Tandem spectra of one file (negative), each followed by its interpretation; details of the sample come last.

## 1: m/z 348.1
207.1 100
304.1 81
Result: Tentatively Ampicillin, CC1(C)SC2C(NC(=O)C(N)c3ccccc3)C(=O)N2C1C(=O)O or a related isomer (C16H19N3O4S, [M-H]-). A better scan would help confirm this. It comes off at 46.9 min. Collision energy 35.
Possible structures for C16H19N3O4S [M-H]- (probability): 0.56 Ampicillin, CC1(C)SC2C(NC(=O)C(N)c3ccccc3)C(=O)N2C1C(=O)O | 0.06 CC1(C)SC2CN(NC(=O)Cc3ccccc3)C(=O)N2C1C(=O)O | 0.06 Penicillin T, CC1(C)SC2C(NC(=O)Cc3ccc(N)cc3)C(=O)N2C1C(=O)O | 0.04 cephradine, CC1=C(C(=O)O)N2C(=O)C(NC(=O)C(N)C3=CCC=CC3)C2SC1 | 0.28 none of these

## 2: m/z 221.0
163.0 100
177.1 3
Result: Ion formula C8H5Cl2O3-; adduct and structure open. The selected precursor is its M+2 isotope peak. It comes off at 46.9 min. Collision energy 35.

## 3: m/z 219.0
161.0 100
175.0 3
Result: Ion formula C8H5Cl2O3-; adduct and structure open. It comes off at 46.9 min. Collision energy 35.

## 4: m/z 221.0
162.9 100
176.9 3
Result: Ion formula C8H5Cl2O3-; adduct and structure open. The selected precursor is its M+2 isotope peak. It comes off at 46.9 min. Collision energy 35.

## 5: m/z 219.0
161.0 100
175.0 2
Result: Best ion formula, uncertain: C8H5Cl2O3-. A better scan would help confirm this. It comes off at 46.9 min. Collision energy 35.

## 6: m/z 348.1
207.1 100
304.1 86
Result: Tentatively Ampicillin, CC1(C)SC2C(NC(=O)C(N)c3ccccc3)C(=O)N2C1C(=O)O or a related isomer (C16H19N3O4S, [M-H]-). A better scan would help confirm this. It comes off at 46.9 min. Collision energy 35.
Possible structures for C16H19N3O4S [M-H]- (probability): 0.56 Ampicillin, CC1(C)SC2C(NC(=O)C(N)c3ccccc3)C(=O)N2C1C(=O)O | 0.06 CC1(C)SC2CN(NC(=O)Cc3ccccc3)C(=O)N2C1C(=O)O | 0.06 Penicillin T, CC1(C)SC2C(NC(=O)Cc3ccc(N)cc3)C(=O)N2C1C(=O)O | 0.04 cephradine, CC1=C(C(=O)O)N2C(=O)C(NC(=O)C(N)C3=CCC=CC3)C2SC1 | 0.28 none of these

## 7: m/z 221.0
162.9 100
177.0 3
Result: Best ion formula, uncertain: C8H5Cl2O3-. The selected precursor is its M+2 isotope peak. It comes off at 47.0 min. Collision energy 35.

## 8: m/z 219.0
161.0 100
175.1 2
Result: Best ion formula, uncertain: C8H5Cl2O3-. It comes off at 47.0 min. Collision energy 35.

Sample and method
Listed for the study as a whole: Jatropha curcas, blank sample
Instrument: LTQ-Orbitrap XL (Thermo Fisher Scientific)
This injection: isolate: KDRI2022_SE15_JC0001; tissue: fruit; organism: Jatropha curcas; dev stage: stage 1 (female flower-buds)
Dataset: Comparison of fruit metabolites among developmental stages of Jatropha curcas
